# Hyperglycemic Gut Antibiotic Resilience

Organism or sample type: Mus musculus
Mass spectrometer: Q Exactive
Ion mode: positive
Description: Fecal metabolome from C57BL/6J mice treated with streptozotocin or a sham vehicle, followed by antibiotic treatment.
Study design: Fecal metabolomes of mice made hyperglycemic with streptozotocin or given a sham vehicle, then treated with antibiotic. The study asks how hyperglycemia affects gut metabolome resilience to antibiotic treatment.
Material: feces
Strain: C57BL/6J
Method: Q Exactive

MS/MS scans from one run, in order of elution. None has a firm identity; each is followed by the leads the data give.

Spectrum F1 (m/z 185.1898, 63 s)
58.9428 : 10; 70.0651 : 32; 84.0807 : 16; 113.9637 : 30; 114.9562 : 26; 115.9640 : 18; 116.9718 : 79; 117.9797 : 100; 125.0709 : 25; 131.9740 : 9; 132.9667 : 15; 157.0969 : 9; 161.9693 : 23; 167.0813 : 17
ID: Reads as inorganic or metal-containing ion. This scan alone may not settle the call.

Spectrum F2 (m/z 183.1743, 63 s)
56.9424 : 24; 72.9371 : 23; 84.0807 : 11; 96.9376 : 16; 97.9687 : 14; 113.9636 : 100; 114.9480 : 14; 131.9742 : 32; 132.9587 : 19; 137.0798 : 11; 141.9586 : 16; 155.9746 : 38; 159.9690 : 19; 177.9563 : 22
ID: No formula scored well. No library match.

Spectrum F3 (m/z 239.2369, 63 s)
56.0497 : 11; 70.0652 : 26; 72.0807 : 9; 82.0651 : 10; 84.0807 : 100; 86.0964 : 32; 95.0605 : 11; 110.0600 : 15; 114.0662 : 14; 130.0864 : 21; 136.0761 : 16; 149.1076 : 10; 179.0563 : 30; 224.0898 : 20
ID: No formula scored well. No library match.
